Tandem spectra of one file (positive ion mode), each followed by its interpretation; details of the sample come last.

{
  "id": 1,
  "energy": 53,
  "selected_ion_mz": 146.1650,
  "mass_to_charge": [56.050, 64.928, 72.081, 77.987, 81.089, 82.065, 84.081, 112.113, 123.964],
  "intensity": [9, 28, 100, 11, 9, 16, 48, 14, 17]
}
Ion formula C7H20N3+; adduct and structure open. This scan alone may not settle the call. Some main peaks are unassigned, so the spectrum may be mixed. The spectrum may be mixed. RT = 1056 s

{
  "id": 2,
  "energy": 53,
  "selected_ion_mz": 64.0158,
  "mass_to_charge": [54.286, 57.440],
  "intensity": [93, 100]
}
Ion formula probably C2H3NNa+. Possibly formed in the source. Some main peaks are unassigned, so the spectrum may be mixed. RT = 984 s

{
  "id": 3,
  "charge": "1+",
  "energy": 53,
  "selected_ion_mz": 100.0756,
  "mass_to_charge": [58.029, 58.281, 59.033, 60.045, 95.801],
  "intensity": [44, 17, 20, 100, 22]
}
Ion formula C5H10NO+; adduct and structure open. RT = 1225 s.
Annotated peaks: 60.045 C2H6NO+ | 58.029 C2H4NO+

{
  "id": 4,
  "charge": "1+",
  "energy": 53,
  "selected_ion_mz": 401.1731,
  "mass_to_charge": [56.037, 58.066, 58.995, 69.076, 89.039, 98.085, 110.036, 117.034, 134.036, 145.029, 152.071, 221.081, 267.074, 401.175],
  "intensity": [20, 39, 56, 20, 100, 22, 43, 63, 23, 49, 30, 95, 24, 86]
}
Ranked ion formulas (unconfirmed): C18H29N2O6S+ (89% of fragment height). If right, neutral C18H28N2O6S, [M+H]+. If C18H29N2O6S+: fragment formulas: 221.081 C12H13O4+, 152.071 C8H10NO2+, 145.029 C9H5O2+, 117.034 C8H5O+, 89.039 C7H5+, 58.995 C2H3S+, 58.066 C3H8N+. RT = 775 s

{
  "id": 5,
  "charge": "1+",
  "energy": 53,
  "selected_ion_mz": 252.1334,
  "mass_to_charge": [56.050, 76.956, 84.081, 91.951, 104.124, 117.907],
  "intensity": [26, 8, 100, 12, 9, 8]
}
Ranked ion formulas (unconfirmed): C12H18N3O3+ (56% of fragment height). RT = 997 s

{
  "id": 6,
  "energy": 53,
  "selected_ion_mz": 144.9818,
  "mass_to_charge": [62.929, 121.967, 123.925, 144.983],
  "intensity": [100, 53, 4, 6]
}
Reads as inorganic or metal-containing ion. RT = 1039 s

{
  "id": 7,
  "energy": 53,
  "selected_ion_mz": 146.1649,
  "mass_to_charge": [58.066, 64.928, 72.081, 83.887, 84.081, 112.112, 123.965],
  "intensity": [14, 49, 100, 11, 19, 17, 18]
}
[M+H]+ of C7H19N3, probably spermidine, NCCCCNCCCN. RT = 1218 s.
Annotated peaks: 72.081 C4H10N+ (*CCCCN) | 58.066 C3H8N+
Chance of each structure for C7H19N3 [M+H]+: spermidine, NCCCCNCCCN, p=80% | none of these, p=20%

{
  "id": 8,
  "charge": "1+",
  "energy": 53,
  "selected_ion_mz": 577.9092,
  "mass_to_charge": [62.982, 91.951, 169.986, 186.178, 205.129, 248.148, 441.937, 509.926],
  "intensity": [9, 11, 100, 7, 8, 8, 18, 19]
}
Reads as inorganic or metal-containing ion. RT = 676 s

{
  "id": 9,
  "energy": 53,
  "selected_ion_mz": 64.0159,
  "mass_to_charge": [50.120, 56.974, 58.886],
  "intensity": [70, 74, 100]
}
Ion formula probably C2H3NNa+. Possibly formed in the source. Some main peaks are unassigned, so the spectrum may be mixed. RT = 683 s

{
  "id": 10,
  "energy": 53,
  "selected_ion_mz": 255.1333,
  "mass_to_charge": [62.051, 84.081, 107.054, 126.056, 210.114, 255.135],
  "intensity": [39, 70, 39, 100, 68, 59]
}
Ion formula probably C12H19N2O4+. RT = 902 s.
Annotated peaks: 255.135 C12H19N2O4+ precursor | 126.056 C6H8NO2+ | 84.081 C5H10N+
Chance of each structure for C12H18N2O4 [M+H]+: Pyridosine, Cc1cc(=O)c(O)cn1CCCCC(N)C(=O)O, p=37% | none of these, p=63%

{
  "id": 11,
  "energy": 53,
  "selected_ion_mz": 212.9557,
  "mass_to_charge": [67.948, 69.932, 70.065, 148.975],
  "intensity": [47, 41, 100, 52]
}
Reads as inorganic or metal-containing ion. RT = 645 s

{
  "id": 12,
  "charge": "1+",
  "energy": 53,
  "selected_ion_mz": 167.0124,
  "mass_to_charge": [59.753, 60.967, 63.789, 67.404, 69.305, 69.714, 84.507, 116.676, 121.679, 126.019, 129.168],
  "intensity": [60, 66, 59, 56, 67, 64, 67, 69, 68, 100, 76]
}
Reads as inorganic or metal-containing ion. This scan alone may not settle the call. RT = 1033 s

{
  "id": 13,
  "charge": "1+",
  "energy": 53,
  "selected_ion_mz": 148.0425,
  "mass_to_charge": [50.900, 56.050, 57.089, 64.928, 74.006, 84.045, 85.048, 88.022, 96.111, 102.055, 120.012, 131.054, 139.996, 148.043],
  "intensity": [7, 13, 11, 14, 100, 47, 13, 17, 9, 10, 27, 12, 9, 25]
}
Likely formula C5H9NO2S ([M+H]+, ion C5H10NO2S+). RT = 752 s.
Annotated peaks: 148.043 C5H10NO2S+ precursor | 120.012 C3H6NO2S+ | 102.055 C4H8NO2+ | 88.022 C3H6NS+ | 84.045 C4H6NO+ | 74.006 C2H4NS+ | 56.050 C3H6N+

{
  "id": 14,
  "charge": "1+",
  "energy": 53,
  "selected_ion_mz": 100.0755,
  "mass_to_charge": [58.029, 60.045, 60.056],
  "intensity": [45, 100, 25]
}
Ion formula C5H10NO+; adduct and structure open. RT = 1063 s.
Annotated peaks: 60.045 C2H6NO+ | 58.029 C2H4NO+

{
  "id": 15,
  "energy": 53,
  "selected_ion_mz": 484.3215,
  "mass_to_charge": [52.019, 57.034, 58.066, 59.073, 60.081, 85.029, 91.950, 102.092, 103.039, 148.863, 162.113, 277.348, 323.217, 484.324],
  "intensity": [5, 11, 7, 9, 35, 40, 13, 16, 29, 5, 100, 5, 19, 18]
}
Not annotated. RT = 658 s

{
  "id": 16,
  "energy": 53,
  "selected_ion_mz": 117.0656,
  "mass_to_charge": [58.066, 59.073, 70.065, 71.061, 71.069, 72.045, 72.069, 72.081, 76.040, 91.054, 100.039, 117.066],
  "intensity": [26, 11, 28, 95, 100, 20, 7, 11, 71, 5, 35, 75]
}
Ion formula C4H9N2O2+; adduct and structure open. RT = 651 s.
Annotated peaks: 117.066 C4H9N2O2+ precursor | 100.039 C4H6NO2+ | 76.040 C2H6NO2+ | 72.045 C3H6NO+ | 71.061 C3H7N2+ | 58.066 C3H8N+

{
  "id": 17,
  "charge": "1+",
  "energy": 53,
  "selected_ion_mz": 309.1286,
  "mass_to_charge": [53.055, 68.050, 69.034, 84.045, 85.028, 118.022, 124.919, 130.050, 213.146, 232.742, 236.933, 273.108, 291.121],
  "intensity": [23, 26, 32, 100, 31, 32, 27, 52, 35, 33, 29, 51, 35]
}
Ion formula probably C11H21N2O8+. RT = 755 s.
Annotated peaks: 273.108 C11H17N2O6+ | 130.050 C5H8NO3+ | 85.028 C4H5O2+ | 84.045 C4H6NO+ | 69.034 C4H5O+ | 68.050 C4H6N+

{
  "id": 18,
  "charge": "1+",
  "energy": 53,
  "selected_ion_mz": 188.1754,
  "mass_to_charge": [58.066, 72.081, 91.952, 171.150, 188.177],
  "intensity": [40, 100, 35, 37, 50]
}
[M+H]+ of C9H21N3O; a weak lead is N1-Acetylspermidine, CC(=O)NCCCNCCCCN or something close to it. RT = 1176 s.
Annotated peaks: 188.177 C9H22N3O+ precursor | 171.150 C9H19N2O+ | 72.081 C4H10N+ | 58.066 C3H8N+
Chance of each structure for C9H21N3O [M+H]+: N1-Acetylspermidine, CC(=O)NCCCNCCCCN, p=34% | N8-Acetylspermidine, CC(=O)NCCCCNCCCN, p=5% | N-(4-aminobutyl)-3-(ethylamino)propanamide, CCNCCC(=O)NCCCCN, p=4% | none of these, p=57%

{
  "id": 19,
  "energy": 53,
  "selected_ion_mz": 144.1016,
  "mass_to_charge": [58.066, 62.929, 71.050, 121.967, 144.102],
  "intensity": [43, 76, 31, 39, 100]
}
Ion formula probably C7H14NO2+. RT = 945 s

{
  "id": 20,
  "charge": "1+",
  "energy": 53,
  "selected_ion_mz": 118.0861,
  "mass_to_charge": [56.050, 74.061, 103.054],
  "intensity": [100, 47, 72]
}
Ion formula C5H12NO2+; adduct and structure open. RT = 1119 s.
Annotated peaks: 74.061 C3H8NO+ | 56.050 C3H6N+

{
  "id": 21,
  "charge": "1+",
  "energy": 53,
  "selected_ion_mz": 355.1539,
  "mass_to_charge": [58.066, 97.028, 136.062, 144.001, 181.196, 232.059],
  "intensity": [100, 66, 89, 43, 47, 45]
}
Tentatively S-Adenosylmethioninamine, C[S+](CCCN)CC1OC(n2cnc3c(N)ncnc32)C(O)C1O (C14H23N6O3S, [M]+). RT = 1288 s.
Annotated peaks: 136.062 C5H6N5+ | 97.028 C5H5O2+ | 58.066 C3H8N+
Chance of each structure for C14H23N6O3S [M]+: S-Adenosylmethioninamine, C[S+](CCCN)CC1OC(n2cnc3c(N)ncnc32)C(O)C1O, p=51% | none of these, p=49%

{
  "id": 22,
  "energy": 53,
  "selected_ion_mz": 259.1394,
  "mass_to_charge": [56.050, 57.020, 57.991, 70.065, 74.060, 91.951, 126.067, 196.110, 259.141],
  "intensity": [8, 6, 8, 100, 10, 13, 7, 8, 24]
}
Ranked ion formulas (unconfirmed): C10H19N4O4+ (69% of fragment height). If right, neutral C10H18N4O4, [M+H]+. If C10H19N4O4+: fragment formulas: 196.110 C9H14N3O2+, 126.067 C5H8N3O+, 74.060 C3H8NO+, 70.065 C4H8N+, 56.050 C3H6N+. RT = 931 s

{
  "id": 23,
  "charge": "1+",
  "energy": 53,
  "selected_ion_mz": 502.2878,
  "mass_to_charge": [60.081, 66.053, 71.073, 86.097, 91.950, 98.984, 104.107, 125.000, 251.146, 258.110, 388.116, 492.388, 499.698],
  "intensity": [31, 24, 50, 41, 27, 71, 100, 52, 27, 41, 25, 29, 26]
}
Ranked ion formulas (unconfirmed): C25H41N3NaO6+ (62% of fragment height). RT = 835 s

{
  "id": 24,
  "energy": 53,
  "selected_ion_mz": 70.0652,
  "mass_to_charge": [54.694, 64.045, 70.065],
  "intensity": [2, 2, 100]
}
Ion formula probably C4H8N+. Possibly formed in the source. RT = 862 s

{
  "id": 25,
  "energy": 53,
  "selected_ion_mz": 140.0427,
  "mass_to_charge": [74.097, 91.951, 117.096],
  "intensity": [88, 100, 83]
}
Ion formula C3H7N3NaO2+; adduct and structure open. This ion alone may not settle the call. Some main peaks are unassigned, so the spectrum may be mixed. RT = 706 s

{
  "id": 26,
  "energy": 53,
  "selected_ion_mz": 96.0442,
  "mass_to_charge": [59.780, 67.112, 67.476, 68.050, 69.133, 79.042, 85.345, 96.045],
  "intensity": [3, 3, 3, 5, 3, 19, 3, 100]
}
Tentatively Pyridine-N-oxide, [O-][n+]1ccccc1 (C5H5NO, [M+H]+). RT = 1222 s.
Annotated peaks: 96.045 C5H6NO+ precursor | 79.042 C5H5N+• | 68.050 C4H6N+
Chance of each structure for C5H5NO [M+H]+: Pyridine-N-oxide, [O-][n+]1ccccc1, p=54% | N-cyclopenta-2,4-dien-1-ylidenehydroxylamine, ON=C1C=CC=C1, p=10% | none of these, p=36%

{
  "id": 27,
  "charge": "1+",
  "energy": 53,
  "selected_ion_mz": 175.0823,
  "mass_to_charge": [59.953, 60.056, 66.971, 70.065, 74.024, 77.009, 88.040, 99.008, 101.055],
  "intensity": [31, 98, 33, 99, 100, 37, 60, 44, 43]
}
Ion formula probably C5H11N4O3+. RT = 745 s.
Annotated peaks: 88.040 C3H6NO2+ | 74.024 C2H4NO2+ | 70.065 C4H8N+

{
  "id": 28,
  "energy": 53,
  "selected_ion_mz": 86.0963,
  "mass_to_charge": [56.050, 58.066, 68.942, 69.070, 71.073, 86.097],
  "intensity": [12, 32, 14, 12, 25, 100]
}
Likely formula C5H11N ([M+H]+, ion C5H12N+). RT = 1083 s.
Annotated peaks: 86.097 C5H12N+ precursor | 69.070 C5H9+ | 58.066 C3H8N+ | 56.050 C3H6N+
Chance of each structure: N,N-dimethylcyclopropanamine, CN(C)C1CC1 as [M+H]+, p=22% | 2-ethyl-2-methylaziridine, CCC1(C)CN1 as [M+H]+, p=6% | 1-(dimethylamino)propan-2-ol, CC(O)CN(C)C as [M+H-H2O]+, p=5% | none of these, p=67%

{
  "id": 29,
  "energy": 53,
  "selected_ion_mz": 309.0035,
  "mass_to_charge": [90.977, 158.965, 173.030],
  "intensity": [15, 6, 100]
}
Ranked ion formulas (unconfirmed): C6H14O10PS+ (73% of fragment height). RT = 706 s

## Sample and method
Organism: Rattus norvegicus
MS platform: Thermo Q Exactive Orbitrap
Study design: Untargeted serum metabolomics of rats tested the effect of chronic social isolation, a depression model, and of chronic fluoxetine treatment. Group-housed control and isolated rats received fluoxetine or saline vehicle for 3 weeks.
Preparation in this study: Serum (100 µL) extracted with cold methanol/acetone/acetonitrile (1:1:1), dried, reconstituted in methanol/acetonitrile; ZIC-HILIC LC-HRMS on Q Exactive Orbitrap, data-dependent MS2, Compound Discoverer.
Sample metadata: treatment: fluoxetine; dose: 15 mg/kg/day; material: serum; health: control (group housed); time: 3 weeks treatment
Title: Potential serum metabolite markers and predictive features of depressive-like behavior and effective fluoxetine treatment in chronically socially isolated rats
